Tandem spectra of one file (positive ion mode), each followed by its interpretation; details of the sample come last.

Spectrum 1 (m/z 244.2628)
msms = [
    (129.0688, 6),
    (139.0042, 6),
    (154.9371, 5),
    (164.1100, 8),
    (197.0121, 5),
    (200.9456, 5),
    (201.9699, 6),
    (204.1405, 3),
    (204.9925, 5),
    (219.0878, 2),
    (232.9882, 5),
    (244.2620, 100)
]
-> Tentative composition C15H34NO+. tR 6.9 min.

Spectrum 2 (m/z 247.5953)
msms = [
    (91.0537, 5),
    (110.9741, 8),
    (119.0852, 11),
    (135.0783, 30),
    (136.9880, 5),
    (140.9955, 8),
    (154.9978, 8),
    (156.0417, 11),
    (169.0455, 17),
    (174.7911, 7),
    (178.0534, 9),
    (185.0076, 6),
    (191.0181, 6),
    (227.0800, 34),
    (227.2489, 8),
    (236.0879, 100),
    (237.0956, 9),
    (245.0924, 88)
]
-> No annotation. tR 7.5 min.

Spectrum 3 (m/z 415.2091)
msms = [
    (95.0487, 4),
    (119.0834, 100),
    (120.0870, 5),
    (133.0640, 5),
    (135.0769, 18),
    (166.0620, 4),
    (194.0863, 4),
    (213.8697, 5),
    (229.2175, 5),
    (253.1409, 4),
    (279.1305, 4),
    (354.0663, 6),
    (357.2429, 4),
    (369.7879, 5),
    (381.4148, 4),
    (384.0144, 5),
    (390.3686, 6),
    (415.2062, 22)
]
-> Tentative composition C22H32NaO6+. tR 7.5 min.

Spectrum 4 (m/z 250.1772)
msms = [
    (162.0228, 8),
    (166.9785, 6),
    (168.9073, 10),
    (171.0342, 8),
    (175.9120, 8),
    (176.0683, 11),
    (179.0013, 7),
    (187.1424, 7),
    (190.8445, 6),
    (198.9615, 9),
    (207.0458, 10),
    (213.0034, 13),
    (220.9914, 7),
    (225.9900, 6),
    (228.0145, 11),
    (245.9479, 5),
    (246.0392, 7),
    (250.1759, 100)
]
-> Tentative composition C13H25NNaO2+. This ion alone may not settle the call. tR 6.5 min.

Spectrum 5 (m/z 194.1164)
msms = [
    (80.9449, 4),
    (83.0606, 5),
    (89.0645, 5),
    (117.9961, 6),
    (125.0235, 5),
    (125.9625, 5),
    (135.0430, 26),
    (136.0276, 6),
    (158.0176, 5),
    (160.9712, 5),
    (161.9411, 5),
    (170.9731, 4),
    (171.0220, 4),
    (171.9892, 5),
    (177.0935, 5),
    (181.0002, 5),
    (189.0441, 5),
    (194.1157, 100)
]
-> Mass differences fit C3H9N to 135.0430. Tentative composition C11H16NO2+. tR 6.5 min.

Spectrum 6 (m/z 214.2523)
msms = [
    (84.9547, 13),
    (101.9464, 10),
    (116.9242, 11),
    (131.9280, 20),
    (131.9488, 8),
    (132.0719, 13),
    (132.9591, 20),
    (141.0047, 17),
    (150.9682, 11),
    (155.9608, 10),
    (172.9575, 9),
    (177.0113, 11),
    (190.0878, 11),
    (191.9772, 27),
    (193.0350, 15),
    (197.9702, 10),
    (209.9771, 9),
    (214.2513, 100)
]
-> Tentative composition C14H32N+. Much of the strong signal is not assigned to this ion. tR 7.2 min.

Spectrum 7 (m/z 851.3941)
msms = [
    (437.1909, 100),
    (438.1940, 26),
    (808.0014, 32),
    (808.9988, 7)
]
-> Tentative composition C48H60NaO12+. tR 7.8 min.

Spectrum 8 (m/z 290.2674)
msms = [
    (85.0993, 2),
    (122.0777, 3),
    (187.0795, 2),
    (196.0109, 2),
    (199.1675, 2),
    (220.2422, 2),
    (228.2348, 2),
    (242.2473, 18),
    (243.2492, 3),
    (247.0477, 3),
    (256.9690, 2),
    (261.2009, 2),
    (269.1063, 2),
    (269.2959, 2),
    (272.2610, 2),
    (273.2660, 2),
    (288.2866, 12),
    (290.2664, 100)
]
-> Tentative composition C16H36NO3+. This scan alone may not settle the call. tR 6.9 min.

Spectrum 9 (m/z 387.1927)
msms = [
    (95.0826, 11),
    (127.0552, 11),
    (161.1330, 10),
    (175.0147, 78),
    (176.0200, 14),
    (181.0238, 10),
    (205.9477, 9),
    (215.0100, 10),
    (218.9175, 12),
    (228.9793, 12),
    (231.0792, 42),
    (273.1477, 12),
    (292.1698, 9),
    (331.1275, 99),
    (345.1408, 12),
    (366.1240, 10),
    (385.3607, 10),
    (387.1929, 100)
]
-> Mass differences fit C4H8 to 331.1275. [M+H]+ of C21H26N2O5; best candidate, uncertain: COc1cc(C(=O)N(CCCC(=O)O)C(=O)C(C)C(C)C)c2ccccc2n1. tR 7.4 min.

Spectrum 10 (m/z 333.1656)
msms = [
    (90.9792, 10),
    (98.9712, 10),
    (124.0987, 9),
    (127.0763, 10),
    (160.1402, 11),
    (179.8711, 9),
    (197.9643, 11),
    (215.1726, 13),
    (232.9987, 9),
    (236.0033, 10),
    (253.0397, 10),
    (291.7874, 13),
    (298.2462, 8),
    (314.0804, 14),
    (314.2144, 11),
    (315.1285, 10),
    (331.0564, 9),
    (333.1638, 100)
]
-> Tentative composition C17H26NaO5+. This ion alone may not settle the call. tR 7.0 min.

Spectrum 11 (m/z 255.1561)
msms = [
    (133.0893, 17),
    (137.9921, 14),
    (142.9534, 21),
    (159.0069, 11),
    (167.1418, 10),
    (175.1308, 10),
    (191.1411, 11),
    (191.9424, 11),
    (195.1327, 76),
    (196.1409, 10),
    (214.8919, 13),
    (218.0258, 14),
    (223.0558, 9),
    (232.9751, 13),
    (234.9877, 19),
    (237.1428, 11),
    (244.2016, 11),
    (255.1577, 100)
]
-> Tentative composition C12H24NaO4+. Much of the strong signal is not assigned to this ion. tR 6.5 min.

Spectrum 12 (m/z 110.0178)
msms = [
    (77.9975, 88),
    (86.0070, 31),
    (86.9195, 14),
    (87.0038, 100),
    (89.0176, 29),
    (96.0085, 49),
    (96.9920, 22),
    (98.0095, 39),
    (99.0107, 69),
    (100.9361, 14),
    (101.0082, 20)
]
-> Reads as magnesium adduct ion (MgC2H7O2Na+). tR 7.0 min.

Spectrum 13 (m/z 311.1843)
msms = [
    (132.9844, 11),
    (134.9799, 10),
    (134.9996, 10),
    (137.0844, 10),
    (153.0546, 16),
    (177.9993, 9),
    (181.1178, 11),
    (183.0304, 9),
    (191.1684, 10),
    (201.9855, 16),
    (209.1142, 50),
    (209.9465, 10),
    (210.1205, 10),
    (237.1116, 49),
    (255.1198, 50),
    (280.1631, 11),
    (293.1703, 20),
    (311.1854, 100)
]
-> Mass differences fit C4H8 to 255.1198. Tentative composition C17H27O5+. tR 7.0 min.

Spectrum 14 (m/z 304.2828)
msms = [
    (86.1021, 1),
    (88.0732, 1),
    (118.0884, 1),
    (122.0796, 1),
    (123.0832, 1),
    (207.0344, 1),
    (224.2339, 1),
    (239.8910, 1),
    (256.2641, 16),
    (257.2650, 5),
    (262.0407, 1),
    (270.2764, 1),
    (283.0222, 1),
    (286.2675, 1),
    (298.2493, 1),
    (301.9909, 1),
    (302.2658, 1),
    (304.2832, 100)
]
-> The ion is C17H38NO3+. This scan alone may not settle the call. tR 7.3 min.

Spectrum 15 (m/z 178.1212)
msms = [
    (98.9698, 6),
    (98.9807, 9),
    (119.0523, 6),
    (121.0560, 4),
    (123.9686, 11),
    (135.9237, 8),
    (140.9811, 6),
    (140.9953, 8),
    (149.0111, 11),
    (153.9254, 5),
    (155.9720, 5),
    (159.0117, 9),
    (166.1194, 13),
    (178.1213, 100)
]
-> Tentative composition C11H16NO+. This scan alone may not settle the call. tR 7.6 min.

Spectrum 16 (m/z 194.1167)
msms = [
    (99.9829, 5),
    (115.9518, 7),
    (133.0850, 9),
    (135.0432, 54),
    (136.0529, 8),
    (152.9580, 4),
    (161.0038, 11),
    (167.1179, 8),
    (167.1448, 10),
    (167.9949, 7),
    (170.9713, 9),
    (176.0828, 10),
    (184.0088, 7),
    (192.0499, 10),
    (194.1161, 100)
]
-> Mass differences fit C3H9N to 135.0432. Tentative composition C11H16NO2+. tR 7.1 min.

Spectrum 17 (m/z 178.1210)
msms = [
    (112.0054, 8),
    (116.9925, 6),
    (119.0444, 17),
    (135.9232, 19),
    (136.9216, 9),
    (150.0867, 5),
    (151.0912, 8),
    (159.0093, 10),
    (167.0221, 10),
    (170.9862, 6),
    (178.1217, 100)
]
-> The ion is C11H16NO+. This scan alone may not settle the call. tR 7.0 min.

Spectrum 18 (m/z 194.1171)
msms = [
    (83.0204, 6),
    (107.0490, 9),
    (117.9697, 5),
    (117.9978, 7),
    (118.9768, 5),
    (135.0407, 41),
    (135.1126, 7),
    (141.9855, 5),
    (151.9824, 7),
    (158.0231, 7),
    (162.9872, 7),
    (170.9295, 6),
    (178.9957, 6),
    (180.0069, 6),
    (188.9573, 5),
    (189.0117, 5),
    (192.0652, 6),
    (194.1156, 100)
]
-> Tentative composition C11H16NO2+. tR 7.6 min.

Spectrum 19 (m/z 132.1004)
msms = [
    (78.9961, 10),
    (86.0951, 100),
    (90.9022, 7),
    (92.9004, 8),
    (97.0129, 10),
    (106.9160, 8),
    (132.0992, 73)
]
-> Mass differences fit CH2O2 to 86.0951. tR 7.3 min.

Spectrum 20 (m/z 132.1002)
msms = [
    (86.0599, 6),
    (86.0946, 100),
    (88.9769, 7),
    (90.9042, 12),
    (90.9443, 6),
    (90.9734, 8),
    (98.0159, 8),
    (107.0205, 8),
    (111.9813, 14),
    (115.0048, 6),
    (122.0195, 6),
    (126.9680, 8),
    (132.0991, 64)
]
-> Mass differences fit CH2O2 to 86.0946. tR 6.8 min.

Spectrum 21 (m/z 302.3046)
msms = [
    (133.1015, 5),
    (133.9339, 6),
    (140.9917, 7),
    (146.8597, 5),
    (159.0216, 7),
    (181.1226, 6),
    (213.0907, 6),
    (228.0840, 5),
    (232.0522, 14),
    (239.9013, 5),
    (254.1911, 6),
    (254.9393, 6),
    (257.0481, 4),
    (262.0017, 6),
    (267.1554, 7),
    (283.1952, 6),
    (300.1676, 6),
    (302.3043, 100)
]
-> Tentative composition C18H40NO2+. tR 7.6 min.

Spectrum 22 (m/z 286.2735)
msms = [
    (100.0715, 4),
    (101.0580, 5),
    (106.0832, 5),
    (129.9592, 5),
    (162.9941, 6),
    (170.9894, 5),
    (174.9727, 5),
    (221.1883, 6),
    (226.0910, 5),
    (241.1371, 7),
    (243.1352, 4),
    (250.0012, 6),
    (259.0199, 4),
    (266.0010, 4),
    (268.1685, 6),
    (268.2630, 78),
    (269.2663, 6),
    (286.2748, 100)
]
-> Mass differences fit H2O to 268.2630. A weak lead: SPB 17:1;O2, C17H35NO2, [M+H]+. tR 7.3 min.

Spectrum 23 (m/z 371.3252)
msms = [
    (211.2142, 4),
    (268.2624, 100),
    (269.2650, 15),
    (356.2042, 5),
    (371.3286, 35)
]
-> Tentative composition C21H43N2O3+. This scan alone may not settle the call. tR 7.5 min.

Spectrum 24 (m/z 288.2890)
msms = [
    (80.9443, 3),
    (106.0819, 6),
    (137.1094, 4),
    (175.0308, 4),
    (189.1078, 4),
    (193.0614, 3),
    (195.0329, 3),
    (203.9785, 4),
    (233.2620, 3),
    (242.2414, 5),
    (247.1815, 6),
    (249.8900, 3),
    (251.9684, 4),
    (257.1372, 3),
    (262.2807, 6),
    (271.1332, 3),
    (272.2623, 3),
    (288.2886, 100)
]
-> Tentative composition C17H38NO2+. tR 6.9 min.

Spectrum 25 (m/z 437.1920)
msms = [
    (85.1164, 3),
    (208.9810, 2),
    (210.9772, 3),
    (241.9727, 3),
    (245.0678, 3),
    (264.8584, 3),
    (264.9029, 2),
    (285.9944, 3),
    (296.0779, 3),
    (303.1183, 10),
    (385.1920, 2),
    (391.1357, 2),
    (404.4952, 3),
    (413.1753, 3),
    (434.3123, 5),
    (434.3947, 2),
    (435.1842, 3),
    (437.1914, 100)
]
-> Tentative composition C24H30NaO6+. This ion alone may not settle the call. tR 7.5 min.

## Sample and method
Species: Mus musculus
MS platform: maXis
Health: autism spectrum disorder model
Data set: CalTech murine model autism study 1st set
